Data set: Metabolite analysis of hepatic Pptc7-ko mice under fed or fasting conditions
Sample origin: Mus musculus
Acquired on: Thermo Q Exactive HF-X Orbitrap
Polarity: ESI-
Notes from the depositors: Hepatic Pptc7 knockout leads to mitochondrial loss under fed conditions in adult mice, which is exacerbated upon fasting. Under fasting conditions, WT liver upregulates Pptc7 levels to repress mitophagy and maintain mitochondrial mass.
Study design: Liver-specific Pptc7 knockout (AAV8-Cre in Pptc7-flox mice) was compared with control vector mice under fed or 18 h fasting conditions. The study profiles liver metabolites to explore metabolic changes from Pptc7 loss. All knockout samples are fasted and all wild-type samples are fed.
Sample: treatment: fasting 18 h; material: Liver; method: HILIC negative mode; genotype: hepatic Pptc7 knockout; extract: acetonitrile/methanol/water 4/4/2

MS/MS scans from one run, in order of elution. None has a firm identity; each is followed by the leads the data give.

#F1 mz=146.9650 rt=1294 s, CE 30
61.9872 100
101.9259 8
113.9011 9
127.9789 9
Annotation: Reads as inorganic or metal-containing ion. (p = 0.65)

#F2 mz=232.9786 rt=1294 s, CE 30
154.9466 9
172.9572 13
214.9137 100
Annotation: Reads as inorganic or metal-containing ion. (p = 0.80) The spectrum may be mixed.

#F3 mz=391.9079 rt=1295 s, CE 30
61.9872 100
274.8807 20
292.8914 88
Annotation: Reads as inorganic or metal-containing ion. (p = 0.80)

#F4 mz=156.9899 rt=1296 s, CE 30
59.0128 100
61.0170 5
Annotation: Precursor loses H3PO4 to 59.0128. Formula: undetermined. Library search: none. The spectrum may be mixed.

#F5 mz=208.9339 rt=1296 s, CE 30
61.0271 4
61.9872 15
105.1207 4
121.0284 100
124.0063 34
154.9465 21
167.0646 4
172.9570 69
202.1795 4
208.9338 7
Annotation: Reads as metal adduct ion. (p = 0.69)

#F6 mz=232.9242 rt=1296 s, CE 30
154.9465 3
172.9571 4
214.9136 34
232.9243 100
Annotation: Reads as inorganic or metal-containing ion. (p = 0.80)

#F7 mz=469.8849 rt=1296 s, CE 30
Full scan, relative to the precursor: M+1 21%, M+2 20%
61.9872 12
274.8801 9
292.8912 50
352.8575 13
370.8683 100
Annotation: Reads as inorganic or metal-containing ion. (p = 0.80)

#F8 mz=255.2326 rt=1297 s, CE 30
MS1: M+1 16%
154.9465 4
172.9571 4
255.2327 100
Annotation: Tentative composition C16H31O2-.

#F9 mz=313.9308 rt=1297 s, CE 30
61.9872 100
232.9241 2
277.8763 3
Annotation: Reads as inorganic or metal-containing ion. (p = 0.80)

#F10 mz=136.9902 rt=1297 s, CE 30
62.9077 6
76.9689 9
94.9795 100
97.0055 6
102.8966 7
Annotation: Reads as inorganic or metal-containing ion. (p = 0.65)

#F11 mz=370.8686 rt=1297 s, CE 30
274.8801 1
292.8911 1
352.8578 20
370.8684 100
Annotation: Reads as inorganic or metal-containing ion. A better scan would help confirm this. (p = 0.78)

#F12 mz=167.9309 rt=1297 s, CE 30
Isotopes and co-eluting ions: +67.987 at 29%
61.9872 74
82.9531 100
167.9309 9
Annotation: Reads as inorganic or metal-containing ion. (p = 0.80)

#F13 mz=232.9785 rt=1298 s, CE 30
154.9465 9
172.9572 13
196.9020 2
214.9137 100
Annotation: Reads as inorganic or metal-containing ion. (p = 0.80) The spectrum may be mixed.

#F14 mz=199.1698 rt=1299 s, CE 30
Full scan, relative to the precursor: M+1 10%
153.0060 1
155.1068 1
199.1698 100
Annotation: Tentative composition C12H23O2-. (p = 0.85).
Fragment ions: 155.1068 C9H15O2- (C3H8 lost) | 199.1698 precursor

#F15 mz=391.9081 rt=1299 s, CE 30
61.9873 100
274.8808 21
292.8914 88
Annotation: Reads as inorganic or metal-containing ion. (p = 0.80)

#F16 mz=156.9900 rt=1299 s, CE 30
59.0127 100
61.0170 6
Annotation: Precursor loses H3PO4 to 59.0127. Formula: undetermined. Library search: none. The spectrum may be mixed.
